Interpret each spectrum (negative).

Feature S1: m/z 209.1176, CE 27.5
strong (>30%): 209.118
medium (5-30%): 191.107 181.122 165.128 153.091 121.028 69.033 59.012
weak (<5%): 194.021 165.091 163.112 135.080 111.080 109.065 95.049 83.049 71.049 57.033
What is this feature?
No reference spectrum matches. Formula: undetermined. Precursor loses H2O to 191.107, CO to 181.122, CO2 to 165.128, CH2O2 to 163.112.

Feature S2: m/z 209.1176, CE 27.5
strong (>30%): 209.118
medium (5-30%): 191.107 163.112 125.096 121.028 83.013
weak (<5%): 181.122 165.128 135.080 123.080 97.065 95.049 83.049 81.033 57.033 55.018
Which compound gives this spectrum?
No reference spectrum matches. Formula: undetermined. Precursor loses H2O to 191.107, CO2 to 165.128, CH2O2 to 163.112.

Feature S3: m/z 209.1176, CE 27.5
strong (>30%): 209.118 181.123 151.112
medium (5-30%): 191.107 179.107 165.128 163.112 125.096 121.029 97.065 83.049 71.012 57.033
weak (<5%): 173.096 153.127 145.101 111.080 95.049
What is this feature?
Ion formula probably C12H17O3-. The call may need more than this one scan.

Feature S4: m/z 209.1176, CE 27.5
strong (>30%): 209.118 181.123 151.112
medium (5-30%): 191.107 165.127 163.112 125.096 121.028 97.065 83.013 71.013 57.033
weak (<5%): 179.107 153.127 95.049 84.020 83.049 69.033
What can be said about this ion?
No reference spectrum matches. Formula: undetermined. Precursor loses H2O to 191.107, CO to 181.123, CO2 to 165.127, CH2O2 to 163.112.

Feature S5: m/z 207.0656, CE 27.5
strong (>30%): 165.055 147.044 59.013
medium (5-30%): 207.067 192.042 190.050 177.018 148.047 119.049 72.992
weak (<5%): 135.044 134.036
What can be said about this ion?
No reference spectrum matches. Formula: undetermined. Precursor loses C2H2O to 165.055, C2H4O2 to 147.044.

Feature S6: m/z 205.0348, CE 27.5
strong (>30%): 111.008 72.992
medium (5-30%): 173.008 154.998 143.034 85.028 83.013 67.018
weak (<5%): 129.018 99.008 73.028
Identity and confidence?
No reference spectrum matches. Formula: undetermined. Precursor loses CH4O to 173.008, C5H8O4 to 72.992.

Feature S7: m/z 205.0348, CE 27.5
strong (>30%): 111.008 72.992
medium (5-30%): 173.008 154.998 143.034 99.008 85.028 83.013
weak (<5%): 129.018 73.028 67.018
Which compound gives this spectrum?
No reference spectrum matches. Formula: undetermined. Precursor loses CH4O to 173.008, C5H8O4 to 72.992.

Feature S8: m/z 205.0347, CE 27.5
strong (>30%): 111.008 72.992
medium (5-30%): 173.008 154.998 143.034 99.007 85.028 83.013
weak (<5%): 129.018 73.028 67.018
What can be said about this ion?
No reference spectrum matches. Formula: undetermined. Precursor loses CH4O to 173.008, C5H8O4 to 72.992.

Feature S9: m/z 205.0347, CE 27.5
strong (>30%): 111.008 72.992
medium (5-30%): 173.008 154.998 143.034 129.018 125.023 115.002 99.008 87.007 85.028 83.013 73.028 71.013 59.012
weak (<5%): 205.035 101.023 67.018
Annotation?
Ion formula probably C7H9O7-. The call may need more than this one scan.

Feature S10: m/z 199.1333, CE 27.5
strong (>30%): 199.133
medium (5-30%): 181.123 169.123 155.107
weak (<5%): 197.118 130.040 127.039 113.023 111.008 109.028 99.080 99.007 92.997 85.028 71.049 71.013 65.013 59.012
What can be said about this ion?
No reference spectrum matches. Formula: undetermined. Precursor loses H2O to 181.123, CH2O to 169.123.

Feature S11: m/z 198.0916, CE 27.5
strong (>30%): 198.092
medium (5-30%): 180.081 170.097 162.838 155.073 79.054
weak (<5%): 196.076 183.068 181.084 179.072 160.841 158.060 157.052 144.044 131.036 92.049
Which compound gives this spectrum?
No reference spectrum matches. Formula: undetermined. Precursor loses H2O to 180.081, CO to 170.097. Low-mass fragments fit 157.052 C8H5N4-.

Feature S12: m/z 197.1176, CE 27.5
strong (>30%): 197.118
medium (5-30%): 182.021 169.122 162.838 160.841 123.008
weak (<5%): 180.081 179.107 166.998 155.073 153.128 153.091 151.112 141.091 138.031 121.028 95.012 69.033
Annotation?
Ion formula probably C11H17O3-. The call may need more than this one scan.

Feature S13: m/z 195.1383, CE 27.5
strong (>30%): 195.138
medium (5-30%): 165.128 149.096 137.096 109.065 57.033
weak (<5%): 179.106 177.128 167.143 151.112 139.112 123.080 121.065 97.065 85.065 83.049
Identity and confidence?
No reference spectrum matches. Formula: undetermined. Precursor loses H2O to 177.128, CO to 167.143, CH2O to 165.128, C2H6O to 149.096.

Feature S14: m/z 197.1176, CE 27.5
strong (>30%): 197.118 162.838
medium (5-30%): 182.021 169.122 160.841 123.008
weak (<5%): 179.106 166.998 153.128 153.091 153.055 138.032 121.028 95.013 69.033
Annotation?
Ion formula probably C11H17O3-. The call may need more than this one scan.

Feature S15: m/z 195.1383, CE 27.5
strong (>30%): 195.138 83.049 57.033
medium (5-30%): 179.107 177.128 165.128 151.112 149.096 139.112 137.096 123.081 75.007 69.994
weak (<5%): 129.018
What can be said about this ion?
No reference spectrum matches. Formula: undetermined. Precursor loses H2O to 177.128, C2H6O to 149.096.

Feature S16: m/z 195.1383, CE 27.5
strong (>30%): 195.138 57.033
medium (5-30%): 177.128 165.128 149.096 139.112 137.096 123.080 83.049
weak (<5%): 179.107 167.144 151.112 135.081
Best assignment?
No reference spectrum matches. Formula: undetermined. Precursor loses H2O to 177.128, CH2O to 165.128, C2H6O to 149.096.

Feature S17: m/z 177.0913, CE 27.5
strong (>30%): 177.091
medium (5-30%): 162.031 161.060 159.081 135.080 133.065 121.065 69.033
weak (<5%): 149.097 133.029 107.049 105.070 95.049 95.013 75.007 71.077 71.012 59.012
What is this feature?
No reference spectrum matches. Formula: undetermined. Precursor loses H2O to 159.081, C2H2O to 135.080.

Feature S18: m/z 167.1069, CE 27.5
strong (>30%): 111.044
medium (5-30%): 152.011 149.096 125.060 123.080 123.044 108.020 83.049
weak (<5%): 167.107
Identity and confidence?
Ion formula probably C10H15O2-.

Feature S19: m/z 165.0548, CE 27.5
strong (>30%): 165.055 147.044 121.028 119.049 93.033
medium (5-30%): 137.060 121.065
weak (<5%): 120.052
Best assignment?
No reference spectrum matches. Formula: undetermined. Precursor loses H2O to 147.044, CH2O2 to 119.049.

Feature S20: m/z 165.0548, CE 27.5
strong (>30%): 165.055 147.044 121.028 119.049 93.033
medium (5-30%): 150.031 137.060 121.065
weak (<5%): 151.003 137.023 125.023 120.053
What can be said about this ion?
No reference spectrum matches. Formula: undetermined. Precursor loses H2O to 147.044, CH2O2 to 119.049. Low-mass fragments fit 150.031 C6H4N3O2-.

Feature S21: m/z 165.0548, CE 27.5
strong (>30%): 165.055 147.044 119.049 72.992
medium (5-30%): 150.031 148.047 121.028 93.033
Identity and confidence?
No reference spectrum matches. Formula: undetermined. Precursor loses H2O to 147.044, CH2O2 to 119.049. Low-mass fragments fit 150.031 C6H4N3O2-.

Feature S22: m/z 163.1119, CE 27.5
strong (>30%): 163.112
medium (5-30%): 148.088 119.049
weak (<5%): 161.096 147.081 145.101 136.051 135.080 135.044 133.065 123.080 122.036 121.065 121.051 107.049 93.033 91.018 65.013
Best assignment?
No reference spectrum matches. Formula: undetermined. Precursor loses H2O to 145.101, C2H4 to 135.080, C3H6 to 121.065, C4H8 to 107.049. Low-mass fragments fit 148.088 C8H10N3-.

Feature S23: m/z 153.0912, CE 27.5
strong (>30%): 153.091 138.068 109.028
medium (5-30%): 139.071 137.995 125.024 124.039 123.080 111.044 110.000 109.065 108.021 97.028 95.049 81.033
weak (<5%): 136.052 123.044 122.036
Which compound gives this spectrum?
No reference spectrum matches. Formula: undetermined. Precursor loses C4H8 to 97.028. Low-mass fragments fit 138.068 C6H8N3O-.

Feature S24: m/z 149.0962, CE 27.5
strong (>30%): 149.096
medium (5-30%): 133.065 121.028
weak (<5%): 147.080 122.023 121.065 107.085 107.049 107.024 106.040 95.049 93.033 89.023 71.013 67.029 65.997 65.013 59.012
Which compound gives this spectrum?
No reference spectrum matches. Formula: undetermined. Precursor loses C2H4 to 121.065, C3H6 to 107.049.

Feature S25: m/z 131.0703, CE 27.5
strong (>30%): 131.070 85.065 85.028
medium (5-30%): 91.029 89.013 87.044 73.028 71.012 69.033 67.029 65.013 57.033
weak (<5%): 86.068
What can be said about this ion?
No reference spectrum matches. Formula: undetermined. Precursor loses CH2O2 to 85.065, C2H6O to 85.028.

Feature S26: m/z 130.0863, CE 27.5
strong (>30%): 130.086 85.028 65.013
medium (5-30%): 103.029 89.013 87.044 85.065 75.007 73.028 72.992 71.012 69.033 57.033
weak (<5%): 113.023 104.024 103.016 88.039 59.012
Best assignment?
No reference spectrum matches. Formula: undetermined. Precursor loses CH3NO to 85.065, C2H7N to 85.028, C3H9N to 71.012.

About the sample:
Organism listed for the study: Citrus trifoliata
Instrument: Q Exactive
Title: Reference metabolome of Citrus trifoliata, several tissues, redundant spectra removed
